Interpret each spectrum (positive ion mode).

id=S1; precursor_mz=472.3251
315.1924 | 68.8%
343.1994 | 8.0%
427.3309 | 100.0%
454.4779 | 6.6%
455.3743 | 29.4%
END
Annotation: Best ion formula, uncertain: C25H46NO7+. A better scan would help confirm this. RT 935 s.

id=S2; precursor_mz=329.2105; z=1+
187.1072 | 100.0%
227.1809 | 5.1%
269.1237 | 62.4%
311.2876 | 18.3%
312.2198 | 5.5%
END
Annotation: Composition C21H29O3+; not identified further. A better scan would help confirm this. Some main peaks are unassigned, so the spectrum may be mixed. RT 974 s.

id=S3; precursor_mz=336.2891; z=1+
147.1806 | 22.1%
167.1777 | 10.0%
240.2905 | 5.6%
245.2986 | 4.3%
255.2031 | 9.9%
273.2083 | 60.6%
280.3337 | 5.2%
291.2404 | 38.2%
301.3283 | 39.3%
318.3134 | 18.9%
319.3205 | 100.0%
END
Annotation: Best ion formula, uncertain: C21H38NO2+. Some main peaks are unassigned, so the spectrum may be mixed. RT 930 s.

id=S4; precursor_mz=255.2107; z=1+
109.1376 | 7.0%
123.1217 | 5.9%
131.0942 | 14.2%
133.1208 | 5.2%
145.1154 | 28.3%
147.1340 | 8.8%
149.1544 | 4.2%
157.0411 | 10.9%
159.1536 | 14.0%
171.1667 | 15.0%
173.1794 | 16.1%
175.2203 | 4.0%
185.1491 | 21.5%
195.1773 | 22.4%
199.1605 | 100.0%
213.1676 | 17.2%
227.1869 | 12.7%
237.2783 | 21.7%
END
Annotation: Best ion formula, uncertain: C19H27+. This ion alone may not settle the call. Some main peaks are unassigned, so the spectrum may be mixed. RT 980 s.

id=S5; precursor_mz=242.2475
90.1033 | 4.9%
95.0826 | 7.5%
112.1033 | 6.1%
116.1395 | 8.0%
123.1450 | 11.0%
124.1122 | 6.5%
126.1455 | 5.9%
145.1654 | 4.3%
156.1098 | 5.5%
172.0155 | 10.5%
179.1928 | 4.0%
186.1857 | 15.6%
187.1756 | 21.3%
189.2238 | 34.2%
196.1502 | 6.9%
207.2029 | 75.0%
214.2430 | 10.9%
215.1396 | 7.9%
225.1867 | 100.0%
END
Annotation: Best ion formula, uncertain: C15H32NO+. Some main peaks are unassigned, so the spectrum may be mixed. RT 987 s.

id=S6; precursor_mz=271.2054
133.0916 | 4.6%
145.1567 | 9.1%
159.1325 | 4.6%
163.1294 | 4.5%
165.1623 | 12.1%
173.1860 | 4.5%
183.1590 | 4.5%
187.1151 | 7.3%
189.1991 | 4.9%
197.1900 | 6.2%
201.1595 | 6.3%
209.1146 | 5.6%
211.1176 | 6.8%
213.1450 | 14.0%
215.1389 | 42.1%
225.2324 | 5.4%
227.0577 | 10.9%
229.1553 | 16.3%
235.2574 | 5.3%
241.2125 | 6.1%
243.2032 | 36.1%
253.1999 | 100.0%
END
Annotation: Best ion formula, uncertain: C19H27O+. This ion alone may not settle the call. Some main peaks are unassigned, so the spectrum may be mixed. RT 939 s.

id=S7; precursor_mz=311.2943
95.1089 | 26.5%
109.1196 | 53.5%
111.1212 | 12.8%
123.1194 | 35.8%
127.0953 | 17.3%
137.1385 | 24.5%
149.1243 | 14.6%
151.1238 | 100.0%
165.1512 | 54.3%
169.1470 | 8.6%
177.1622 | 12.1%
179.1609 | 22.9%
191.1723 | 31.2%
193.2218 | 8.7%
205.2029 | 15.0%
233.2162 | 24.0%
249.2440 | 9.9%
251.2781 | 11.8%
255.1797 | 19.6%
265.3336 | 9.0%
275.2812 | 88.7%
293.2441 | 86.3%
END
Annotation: Best ion formula, uncertain: C20H39O2+. Some main peaks are unassigned, so the spectrum may be mixed. RT 943 s.

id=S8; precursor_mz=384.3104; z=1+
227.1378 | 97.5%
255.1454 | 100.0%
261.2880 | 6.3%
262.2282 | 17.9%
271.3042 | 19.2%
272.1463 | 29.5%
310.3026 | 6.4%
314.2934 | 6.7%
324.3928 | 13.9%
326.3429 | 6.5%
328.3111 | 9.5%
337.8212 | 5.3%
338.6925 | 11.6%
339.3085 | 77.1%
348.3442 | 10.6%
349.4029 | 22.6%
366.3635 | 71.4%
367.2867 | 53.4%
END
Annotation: Best ion formula, uncertain: C22H42NO4+. Some main peaks are unassigned, so the spectrum may be mixed. RT 891 s.

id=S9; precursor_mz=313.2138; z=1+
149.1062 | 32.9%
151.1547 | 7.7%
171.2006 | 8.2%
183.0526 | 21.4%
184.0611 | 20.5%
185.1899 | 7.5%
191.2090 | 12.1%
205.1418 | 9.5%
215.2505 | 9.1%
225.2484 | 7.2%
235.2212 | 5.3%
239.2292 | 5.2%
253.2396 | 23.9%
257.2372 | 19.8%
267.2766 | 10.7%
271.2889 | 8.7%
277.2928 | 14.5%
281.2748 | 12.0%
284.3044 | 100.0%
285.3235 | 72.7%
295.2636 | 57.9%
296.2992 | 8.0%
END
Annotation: Best ion formula, uncertain: C19H30NaO2+. This ion alone may not settle the call. Some main peaks are unassigned, so the spectrum may be mixed. RT 876 s.

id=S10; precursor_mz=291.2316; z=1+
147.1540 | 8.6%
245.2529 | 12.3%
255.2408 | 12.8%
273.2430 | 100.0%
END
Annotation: Composition C19H31O2+; not identified further. A better scan would help confirm this. Some main peaks are unassigned, so the spectrum may be mixed. RT 1041 s.

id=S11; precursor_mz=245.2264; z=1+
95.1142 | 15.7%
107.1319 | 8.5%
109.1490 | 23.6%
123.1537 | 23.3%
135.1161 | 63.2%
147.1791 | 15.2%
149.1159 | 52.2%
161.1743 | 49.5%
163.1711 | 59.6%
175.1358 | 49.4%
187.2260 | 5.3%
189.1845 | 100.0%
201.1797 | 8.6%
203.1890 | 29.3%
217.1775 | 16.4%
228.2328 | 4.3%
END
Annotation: Composition C18H29+; not identified further. A better scan would help confirm this. Some main peaks are unassigned, so the spectrum may be mixed. RT 938 s.

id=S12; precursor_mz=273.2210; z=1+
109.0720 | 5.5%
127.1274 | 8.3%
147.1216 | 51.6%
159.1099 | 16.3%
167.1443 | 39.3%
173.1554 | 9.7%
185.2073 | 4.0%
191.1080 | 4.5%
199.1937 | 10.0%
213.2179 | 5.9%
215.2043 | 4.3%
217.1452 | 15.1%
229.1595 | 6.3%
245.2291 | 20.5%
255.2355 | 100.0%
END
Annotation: Composition C19H29O+; not identified further. A better scan would help confirm this. Some main peaks are unassigned, so the spectrum may be mixed. RT 1003 s.

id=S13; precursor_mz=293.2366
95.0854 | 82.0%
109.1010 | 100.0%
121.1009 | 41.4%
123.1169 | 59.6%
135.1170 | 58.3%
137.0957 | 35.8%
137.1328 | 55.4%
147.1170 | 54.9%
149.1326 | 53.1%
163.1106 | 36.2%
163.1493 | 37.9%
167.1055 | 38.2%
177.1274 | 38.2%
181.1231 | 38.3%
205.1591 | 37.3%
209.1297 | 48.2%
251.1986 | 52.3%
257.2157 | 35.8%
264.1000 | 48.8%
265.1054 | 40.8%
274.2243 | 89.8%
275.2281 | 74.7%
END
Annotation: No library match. No formula scored well. Losses from the precursor: 2 H2O to 257.2157. RT 991 s.

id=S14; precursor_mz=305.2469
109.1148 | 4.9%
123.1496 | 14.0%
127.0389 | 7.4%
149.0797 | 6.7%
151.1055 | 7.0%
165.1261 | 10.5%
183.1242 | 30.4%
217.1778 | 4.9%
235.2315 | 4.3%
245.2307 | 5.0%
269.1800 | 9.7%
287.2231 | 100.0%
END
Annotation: Composition C20H33O2+; not identified further. A better scan would help confirm this. Some main peaks are unassigned, so the spectrum may be mixed. RT 955 s.

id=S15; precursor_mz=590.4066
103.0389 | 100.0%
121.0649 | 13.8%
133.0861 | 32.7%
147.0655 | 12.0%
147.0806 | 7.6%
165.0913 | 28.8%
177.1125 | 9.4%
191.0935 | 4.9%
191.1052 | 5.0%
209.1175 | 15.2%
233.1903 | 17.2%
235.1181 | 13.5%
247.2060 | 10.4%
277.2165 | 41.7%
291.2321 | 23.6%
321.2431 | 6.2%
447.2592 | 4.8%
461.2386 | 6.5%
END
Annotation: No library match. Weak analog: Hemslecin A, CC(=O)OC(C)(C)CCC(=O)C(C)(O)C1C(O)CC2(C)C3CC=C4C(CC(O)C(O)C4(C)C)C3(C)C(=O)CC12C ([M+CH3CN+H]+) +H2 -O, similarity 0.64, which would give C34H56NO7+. Tentative formulas, best first: C34H56NO7+, score 0.25; C31H60NO7S+, score 0.21. Small ions: 133.0861 C6H13O3+, 121.0649 C8H9O+, 103.0389 C4H7O3+. Often a marker: 133.0861 (polyethylene glycol unit); isomers are possible. RT 924 s.

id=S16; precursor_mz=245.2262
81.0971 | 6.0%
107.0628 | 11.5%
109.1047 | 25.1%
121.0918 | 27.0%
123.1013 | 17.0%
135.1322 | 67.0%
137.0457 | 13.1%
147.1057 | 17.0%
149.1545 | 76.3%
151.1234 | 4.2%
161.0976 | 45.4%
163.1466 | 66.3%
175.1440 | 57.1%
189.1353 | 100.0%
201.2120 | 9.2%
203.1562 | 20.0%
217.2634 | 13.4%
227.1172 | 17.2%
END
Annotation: Composition C18H29+; not identified further. A better scan would help confirm this. Some main peaks are unassigned, so the spectrum may be mixed. RT 1005 s.

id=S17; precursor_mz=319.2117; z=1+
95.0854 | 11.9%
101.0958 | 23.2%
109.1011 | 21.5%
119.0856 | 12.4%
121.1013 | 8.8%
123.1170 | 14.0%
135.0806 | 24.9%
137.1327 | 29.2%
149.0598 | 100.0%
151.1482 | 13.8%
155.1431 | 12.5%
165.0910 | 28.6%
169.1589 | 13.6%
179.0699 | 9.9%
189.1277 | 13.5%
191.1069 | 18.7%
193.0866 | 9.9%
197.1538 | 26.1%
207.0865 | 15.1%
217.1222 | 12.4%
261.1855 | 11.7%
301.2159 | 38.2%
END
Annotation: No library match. No formula scored well. Small ions: 169.1589 C11H21O+, 155.1431 C10H19O+, 151.1482 C11H19+, 137.1327 C10H17+, 123.1170 C9H15+, 119.0856 C9H11+, 109.1011 C8H13+, 95.0854 C7H11+. RT 884 s.

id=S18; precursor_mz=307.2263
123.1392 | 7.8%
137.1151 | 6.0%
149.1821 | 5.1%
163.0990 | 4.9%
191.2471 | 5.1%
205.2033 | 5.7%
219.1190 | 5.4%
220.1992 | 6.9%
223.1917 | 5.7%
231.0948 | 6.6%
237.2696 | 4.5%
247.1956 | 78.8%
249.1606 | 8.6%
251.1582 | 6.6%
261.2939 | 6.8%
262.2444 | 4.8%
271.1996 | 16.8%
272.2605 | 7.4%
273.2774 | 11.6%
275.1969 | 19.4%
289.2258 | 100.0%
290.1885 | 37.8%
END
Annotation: Composition C19H31O3+; not identified further. A better scan would help confirm this. Some main peaks are unassigned, so the spectrum may be mixed. RT 977 s.

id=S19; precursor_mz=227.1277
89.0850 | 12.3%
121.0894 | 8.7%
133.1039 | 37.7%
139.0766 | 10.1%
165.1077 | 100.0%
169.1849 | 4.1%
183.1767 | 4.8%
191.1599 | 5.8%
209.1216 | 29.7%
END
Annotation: Composition C12H19O4+; not identified further. A better scan would help confirm this. Some main peaks are unassigned, so the spectrum may be mixed. RT 888 s.

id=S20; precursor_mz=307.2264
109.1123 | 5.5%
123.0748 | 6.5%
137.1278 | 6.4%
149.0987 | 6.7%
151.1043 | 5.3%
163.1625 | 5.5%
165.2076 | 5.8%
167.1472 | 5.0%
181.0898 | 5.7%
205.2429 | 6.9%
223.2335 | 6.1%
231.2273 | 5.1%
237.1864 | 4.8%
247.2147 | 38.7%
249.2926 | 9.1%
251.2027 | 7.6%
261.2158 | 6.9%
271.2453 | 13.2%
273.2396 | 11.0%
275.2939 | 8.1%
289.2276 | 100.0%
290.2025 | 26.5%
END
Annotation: Composition C19H31O3+; not identified further. A better scan would help confirm this. Some main peaks are unassigned, so the spectrum may be mixed. RT 905 s.

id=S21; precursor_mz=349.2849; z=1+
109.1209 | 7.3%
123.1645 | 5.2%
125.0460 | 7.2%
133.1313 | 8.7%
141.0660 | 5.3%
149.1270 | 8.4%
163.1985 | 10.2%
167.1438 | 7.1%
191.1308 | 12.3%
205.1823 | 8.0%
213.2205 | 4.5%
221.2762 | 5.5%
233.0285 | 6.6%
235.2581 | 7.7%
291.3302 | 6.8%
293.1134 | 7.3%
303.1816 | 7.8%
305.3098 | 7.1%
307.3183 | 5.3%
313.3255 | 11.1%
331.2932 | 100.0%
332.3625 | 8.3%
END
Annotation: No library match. No formula scored well. Small ions: 167.1438 C11H19O+, 141.0660 C6H9N2O2+. RT 923 s.

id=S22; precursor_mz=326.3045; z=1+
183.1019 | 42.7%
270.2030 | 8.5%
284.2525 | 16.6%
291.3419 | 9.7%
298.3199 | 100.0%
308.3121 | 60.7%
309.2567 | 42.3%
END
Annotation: Best ion formula, uncertain: C20H40NO2+. Some main peaks are unassigned, so the spectrum may be mixed. RT 899 s.

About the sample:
Sample origin: Homo sapiens
Mass spectrometer: LTQ Orbitrap Velos
Time: 36 h
Extract: MPLEx chloroform phase (lipids)
Treatment: icMERS-CoV infection
Method: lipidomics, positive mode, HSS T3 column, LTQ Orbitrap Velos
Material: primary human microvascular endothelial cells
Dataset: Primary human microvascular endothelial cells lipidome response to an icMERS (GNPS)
